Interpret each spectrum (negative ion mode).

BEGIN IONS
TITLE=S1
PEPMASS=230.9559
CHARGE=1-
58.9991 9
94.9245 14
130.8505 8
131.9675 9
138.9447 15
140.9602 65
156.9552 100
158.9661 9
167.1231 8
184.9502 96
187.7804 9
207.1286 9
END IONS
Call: Reads as inorganic or metal-containing ion. This scan alone may not settle the call. Retention 12.4 min. CE 35.

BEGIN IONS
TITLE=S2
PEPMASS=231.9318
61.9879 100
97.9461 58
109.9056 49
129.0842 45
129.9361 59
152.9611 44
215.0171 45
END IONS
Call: Reads as inorganic or metal-containing ion. This scan alone may not settle the call. Retention 12.4 min. CE 35.

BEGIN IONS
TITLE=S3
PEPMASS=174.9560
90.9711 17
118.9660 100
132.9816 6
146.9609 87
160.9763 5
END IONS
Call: Likely calcium adduct ion: CaC3H3O6-. Retention 12.4 min. CE 35.

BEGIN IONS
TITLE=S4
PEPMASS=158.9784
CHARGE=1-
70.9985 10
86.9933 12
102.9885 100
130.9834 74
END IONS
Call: Likely magnesium adduct ion: MgC3H3O6-. Retention 12.4 min. CE 35.

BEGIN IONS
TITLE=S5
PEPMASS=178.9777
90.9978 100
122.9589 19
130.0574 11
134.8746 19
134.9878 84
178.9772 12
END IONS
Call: Reads as inorganic or metal-containing ion. This scan alone may not settle the call. Retention 12.4 min. CE 35.

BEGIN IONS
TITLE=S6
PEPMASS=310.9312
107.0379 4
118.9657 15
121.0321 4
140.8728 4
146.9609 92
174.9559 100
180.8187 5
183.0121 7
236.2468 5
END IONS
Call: Reads as inorganic or metal-containing ion. Retention 12.4 min. CE 35.

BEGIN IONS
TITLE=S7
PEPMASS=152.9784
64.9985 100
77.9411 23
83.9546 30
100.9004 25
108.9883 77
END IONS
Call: Reads as inorganic or metal-containing ion. This scan alone may not settle the call. Retention 12.4 min. CE 35.

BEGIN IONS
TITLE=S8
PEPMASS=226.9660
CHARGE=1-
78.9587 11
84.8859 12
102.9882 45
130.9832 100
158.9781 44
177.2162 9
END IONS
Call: Reads as inorganic or metal-containing ion. This scan alone may not settle the call. Retention 12.4 min. CE 35.

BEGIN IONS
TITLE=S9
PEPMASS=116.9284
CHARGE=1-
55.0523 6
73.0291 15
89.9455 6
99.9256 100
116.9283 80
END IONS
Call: Reads as inorganic or metal-containing ion. Retention 12.4 min. CE 35.

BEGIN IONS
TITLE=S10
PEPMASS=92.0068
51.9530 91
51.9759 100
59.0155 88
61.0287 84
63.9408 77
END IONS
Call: Reads as inorganic or metal-containing ion. Retention 12.4 min. CE 35.

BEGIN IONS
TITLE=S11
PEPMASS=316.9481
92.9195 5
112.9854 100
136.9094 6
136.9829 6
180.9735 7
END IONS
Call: Reads as inorganic or metal-containing ion. Retention 12.4 min. CE 35.

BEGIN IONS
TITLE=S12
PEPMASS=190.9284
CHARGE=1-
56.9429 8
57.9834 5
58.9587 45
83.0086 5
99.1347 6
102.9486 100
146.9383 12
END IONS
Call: Reads as inorganic or metal-containing ion. Retention 12.4 min. CE 35.

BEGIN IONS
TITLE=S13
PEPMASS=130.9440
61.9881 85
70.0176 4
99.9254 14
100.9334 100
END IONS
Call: Reads as inorganic or metal-containing ion. Retention 12.5 min. CE 35.

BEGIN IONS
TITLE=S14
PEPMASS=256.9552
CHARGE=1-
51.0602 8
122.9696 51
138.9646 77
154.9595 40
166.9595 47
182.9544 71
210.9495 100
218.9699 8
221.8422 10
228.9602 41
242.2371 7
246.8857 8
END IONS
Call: Reads as inorganic or metal-containing ion. Retention 12.5 min. CE 35.

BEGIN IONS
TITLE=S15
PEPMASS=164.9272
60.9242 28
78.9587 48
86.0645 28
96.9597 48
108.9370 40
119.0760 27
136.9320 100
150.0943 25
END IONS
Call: Reads as inorganic or metal-containing ion. Retention 12.5 min. CE 35.

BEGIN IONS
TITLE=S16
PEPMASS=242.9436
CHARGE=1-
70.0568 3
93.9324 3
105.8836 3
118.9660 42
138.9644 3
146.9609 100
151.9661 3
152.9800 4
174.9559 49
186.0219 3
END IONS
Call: Reads as inorganic or metal-containing ion. This scan alone may not settle the call. Retention 12.5 min. CE 35.

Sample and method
Organism: Vibrio cholerae
MS platform: Thermo Fusion Orbitrap
Material: bacterial cells
Strain: N16961 background
Genotype: wild type
Method: rp neg
This injection: sample source: Bacterial origin
Project: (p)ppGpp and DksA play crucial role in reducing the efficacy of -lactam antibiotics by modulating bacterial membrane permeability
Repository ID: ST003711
